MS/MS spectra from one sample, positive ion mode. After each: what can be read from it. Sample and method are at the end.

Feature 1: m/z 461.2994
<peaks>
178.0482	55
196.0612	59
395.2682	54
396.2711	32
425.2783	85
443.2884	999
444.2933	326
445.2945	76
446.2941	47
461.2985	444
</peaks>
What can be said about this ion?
Precursor loses H2O to 443.2884. Candidate ion formulas, none certain: C26H41N2O5+ (74% of fragment height). Top candidate: [M+H]+ of C26H40N2O5. Assuming C26H41N2O5+: fragments: 443.2884 C26H39N2O4+, 425.2783 C26H37N2O3+, 395.2682 C25H35N2O2+, 178.0482 C9H8NO3+. tR 8.1 min.

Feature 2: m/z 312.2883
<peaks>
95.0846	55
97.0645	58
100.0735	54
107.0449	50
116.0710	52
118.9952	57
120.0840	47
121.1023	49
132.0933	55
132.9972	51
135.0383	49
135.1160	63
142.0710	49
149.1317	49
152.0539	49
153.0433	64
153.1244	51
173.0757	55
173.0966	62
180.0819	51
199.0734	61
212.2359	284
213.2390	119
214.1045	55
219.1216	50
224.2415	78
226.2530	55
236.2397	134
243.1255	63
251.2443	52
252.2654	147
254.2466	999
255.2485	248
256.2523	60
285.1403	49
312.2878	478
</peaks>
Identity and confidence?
Ion C19H38NO2+, likely [M+H]+ of C19H37NO2; structure open. tR 8.1 min.
Fragment ions: m/z 312.2878 C19H38NO2+ (precursor); m/z 254.2466 C16H32NO+ loss of C3H6O; m/z 226.2530 C15H32N+ loss of C4H6O2; m/z 212.2359 C14H30N+ loss of C5H8O2; m/z 149.1317 C11H17+ loss of C8H21NO2; m/z 135.1160 C10H15+ loss of C9H23NO2; m/z 116.0710 C5H10NO2+ loss of C14H28; m/z 97.0645 C6H9O+; m/z 95.0846 C7H11+

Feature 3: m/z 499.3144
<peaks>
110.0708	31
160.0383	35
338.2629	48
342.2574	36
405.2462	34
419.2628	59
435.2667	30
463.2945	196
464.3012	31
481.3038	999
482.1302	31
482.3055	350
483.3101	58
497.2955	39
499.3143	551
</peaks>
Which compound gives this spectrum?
Ion formula probably C29H43N2O5+. tR 8.1 min.
Fragment ions: m/z 499.3143 C29H43N2O5+ (precursor); m/z 481.3038 C29H41N2O4+ loss of H2O; m/z 463.2945 C29H39N2O3+ loss of 2 H2O

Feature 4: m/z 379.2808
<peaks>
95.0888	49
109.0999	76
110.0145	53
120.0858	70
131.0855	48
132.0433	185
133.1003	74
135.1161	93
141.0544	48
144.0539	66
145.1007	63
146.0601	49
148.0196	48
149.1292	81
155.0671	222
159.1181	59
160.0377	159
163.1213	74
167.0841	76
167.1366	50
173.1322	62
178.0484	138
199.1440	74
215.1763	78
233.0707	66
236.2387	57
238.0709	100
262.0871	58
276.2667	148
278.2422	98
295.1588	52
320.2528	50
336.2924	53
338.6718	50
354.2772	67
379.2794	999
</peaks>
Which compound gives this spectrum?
By mass alone: 173.1322 C13H17+, 145.1007 C11H13+, 141.0544 C7H9O3+, 135.1161 C10H15+, 133.1003 C10H13+, 131.0855 C10H11+. tR 8.2 min.

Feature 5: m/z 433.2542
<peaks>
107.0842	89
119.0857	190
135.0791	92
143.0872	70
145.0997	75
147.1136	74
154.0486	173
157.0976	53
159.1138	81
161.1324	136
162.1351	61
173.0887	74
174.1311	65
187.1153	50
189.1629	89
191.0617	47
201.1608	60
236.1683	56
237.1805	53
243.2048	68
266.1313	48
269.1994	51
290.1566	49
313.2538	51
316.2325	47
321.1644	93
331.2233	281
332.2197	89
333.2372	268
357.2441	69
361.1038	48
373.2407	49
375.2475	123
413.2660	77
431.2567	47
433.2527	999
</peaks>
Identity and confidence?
Ion formula probably C23H38NaO6+. tR 8.2 min.
Fragment ions: m/z 433.2527 C23H38NaO6+ (precursor); m/z 375.2475 C21H36NaO4+ loss of C2H2O2; m/z 333.2372 C19H34NaO3+ loss of C4H4O3; m/z 321.1644 C16H26NaO5+ loss of C7H12O; m/z 237.1805 C13H26NaO2+ loss of C10H12O4; m/z 189.1629 C14H21+; m/z 161.1324 C12H17+; m/z 145.0997 C11H13+; m/z 135.0791 C9H11O+; m/z 119.0857 C9H11+; m/z 107.0842 C8H11+

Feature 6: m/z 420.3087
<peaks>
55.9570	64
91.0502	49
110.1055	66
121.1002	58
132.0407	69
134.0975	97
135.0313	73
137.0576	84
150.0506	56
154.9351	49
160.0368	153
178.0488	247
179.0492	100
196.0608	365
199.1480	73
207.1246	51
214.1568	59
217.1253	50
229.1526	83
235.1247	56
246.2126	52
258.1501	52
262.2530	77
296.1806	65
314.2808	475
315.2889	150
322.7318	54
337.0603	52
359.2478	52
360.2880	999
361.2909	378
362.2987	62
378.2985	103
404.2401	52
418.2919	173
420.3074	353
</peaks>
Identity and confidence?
Ion formula probably C25H42NO4+. tR 8.2 min.
Fragment ions: m/z 420.3074 C25H42NO4+ (precursor); m/z 378.2985 C23H40NO3+ loss of C2H2O; m/z 360.2880 C23H38NO2+ loss of C2H4O2; m/z 315.2889 C19H39O3+ loss of C6H3NO; m/z 262.2530 C18H32N+ loss of C7H10O4; m/z 214.1568 C15H20N+; m/z 199.1480 C15H19+; m/z 196.0608 C9H10NO4+; m/z 178.0488 C9H8NO3+; m/z 121.1002 C9H13+

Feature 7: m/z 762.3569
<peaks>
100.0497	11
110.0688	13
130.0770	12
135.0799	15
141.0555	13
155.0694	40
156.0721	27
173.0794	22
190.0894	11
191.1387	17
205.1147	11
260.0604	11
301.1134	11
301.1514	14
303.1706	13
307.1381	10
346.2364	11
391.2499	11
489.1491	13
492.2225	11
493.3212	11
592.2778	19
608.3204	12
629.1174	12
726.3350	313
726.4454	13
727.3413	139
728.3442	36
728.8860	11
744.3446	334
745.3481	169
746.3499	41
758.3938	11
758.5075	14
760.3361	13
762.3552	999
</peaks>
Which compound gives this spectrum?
Precursor loses H2O to 744.3446, 2 H2O to 726.3350. tR 8.2 min.

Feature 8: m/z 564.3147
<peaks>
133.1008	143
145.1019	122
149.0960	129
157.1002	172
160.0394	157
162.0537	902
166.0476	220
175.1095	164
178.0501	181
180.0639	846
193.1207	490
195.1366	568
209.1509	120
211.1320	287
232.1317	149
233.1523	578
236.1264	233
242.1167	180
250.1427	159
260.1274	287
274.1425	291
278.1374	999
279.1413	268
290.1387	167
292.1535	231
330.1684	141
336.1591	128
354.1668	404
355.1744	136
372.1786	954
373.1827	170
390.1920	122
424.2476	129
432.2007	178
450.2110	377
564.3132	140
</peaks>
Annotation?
Candidate ion formulas, none certain: C30H46NO9+ (96% of fragment height). Top candidate: [M+H]+ of C30H45NO9. Assuming C30H46NO9+: peaks explained: 450.2110 C23H32NO8+, 432.2007 C23H30NO7+, 390.1920 C21H28NO6+, 372.1786 C21H26NO5+, 355.1744 C18H27O7+, 330.1684 C19H24NO4+, 292.1535 C16H22NO4+, 290.1387 C16H20NO4+, 278.1374 C15H20NO4+, 274.1425 C16H20NO3+, 260.1274 C15H18NO3+, 250.1427 C14H20NO3+, 242.1167 C15H16NO2+, 236.1264 C13H18NO3+, 233.1523 C15H21O2+, 232.1317 C14H18NO2+, 211.1320 C12H19O3+, 195.1366 C12H19O2+, 193.1207 C12H17O2+, 180.0639 C9H10NO3+, 178.0501 C9H8NO3+, 162.0537 C9H8NO2+, 160.0394 C9H6NO2+, 157.1002 C12H13+, 149.0960 C10H13O+, 133.1008 C10H13+. tR 8.3 min.

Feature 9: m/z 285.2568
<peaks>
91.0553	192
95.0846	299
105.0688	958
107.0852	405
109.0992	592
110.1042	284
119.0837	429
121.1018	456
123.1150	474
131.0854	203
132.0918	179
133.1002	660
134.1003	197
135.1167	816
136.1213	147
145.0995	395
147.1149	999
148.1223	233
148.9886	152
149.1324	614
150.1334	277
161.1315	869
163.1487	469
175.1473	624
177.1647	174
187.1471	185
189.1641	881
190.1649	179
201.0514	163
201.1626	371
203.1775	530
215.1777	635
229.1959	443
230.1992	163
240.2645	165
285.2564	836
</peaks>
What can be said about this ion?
Composition C21H33+; not identified further. tR 8.3 min.
Fragment ions: m/z 285.2564 C21H33+ (precursor); m/z 215.1777 C16H23+ loss of C5H10; m/z 203.1775 C15H23+ loss of C6H10; m/z 201.1626 C15H21+ loss of C6H12; m/z 189.1641 C14H21+ loss of C7H12; m/z 187.1471 C14H19+ loss of C7H14; m/z 175.1473 C13H19+ loss of C8H14; m/z 161.1315 C12H17+ loss of C9H16; m/z 149.1324 C11H17+ loss of C10H16; m/z 145.0995 C11H13+ loss of C10H20; m/z 135.1167 C10H15+ loss of C11H18; m/z 133.1002 C10H13+ loss of C11H20; m/z 132.0918 C10H12+•; m/z 131.0854 C10H11+ loss of C11H22; m/z 107.0852 C8H11+ loss of C13H22; m/z 105.0688 C8H9+ loss of C13H24; m/z 95.0846 C7H11+ loss of C14H22

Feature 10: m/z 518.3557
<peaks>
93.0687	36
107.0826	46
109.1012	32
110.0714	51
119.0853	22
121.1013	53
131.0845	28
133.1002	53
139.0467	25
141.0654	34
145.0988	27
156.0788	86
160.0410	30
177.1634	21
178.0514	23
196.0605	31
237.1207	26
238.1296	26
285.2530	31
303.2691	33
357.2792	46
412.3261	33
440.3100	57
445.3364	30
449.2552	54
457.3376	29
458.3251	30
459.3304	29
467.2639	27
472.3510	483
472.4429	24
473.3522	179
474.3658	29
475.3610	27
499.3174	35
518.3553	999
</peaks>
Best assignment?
Precursor loses CH2O2 to 472.3510, C6H6 to 440.3100. By mass alone: 133.1002 C10H13+, 131.0845 C10H11+, 121.1013 C9H13+, 109.1012 C8H13+. tR 8.5 min.

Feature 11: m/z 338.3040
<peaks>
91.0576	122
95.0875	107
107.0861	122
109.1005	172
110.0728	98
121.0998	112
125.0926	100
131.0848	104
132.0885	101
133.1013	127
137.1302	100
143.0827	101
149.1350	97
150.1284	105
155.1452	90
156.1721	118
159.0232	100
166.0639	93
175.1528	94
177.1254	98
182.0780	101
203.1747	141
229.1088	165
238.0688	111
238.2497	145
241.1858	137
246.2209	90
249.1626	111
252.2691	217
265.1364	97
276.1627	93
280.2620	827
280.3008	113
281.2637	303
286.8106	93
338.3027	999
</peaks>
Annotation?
Ion formula probably C21H40NO2+. tR 8.5 min.

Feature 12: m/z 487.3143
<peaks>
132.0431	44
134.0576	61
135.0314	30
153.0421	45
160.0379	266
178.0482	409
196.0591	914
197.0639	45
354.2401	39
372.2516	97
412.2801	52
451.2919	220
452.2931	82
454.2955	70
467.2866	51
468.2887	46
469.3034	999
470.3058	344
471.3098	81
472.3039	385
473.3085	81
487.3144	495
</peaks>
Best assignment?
Precursor loses H2O to 469.3034, 2 H2O to 451.2919. Candidate ion formulas, none certain: C28H43N2O5+ (80% of fragment height). Top candidate: [M+H]+ of C28H42N2O5. Assuming C28H43N2O5+: peaks explained: 469.3034 C28H41N2O4+, 451.2919 C28H39N2O3+, 412.2801 C26H38NO3+, 372.2516 C23H34NO3+, 196.0591 C9H10NO4+, 178.0482 C9H8NO3+, 160.0379 C9H6NO2+, 132.0431 C8H6NO+. tR 8.5 min.

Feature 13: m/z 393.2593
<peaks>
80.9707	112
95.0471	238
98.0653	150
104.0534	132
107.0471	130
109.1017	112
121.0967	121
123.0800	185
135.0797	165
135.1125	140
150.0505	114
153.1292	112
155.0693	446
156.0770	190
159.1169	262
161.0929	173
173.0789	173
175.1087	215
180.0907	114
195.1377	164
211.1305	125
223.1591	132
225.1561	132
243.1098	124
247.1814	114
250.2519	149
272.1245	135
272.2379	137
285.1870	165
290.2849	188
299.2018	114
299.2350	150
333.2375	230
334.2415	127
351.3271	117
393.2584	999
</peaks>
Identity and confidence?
Precursor loses C2H4O2 to 333.2375. By mass alone: 159.1169 C12H15+, 109.1017 C8H13+. tR 8.6 min.

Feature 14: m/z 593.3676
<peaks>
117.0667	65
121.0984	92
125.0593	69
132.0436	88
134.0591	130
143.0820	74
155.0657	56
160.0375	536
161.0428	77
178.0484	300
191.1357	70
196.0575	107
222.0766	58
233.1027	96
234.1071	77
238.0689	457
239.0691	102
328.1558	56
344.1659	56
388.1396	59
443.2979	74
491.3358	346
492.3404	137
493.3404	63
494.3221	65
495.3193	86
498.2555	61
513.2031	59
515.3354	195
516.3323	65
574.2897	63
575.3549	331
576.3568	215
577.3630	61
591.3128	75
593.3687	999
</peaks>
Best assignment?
Precursor loses H2O to 575.3549. Candidate ion formulas, none certain: C34H49N4O5+ (87% of fragment height). tR 8.6 min.

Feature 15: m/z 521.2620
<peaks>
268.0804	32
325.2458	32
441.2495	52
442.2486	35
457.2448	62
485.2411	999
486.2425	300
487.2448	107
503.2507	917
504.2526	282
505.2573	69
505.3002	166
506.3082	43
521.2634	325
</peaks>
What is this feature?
Precursor loses H2O to 503.2507, 2 H2O to 485.2411. tR 8.6 min.

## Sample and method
The study covers: Homo sapiens, Rattus norvegicus
Instrument: maXis
Preparation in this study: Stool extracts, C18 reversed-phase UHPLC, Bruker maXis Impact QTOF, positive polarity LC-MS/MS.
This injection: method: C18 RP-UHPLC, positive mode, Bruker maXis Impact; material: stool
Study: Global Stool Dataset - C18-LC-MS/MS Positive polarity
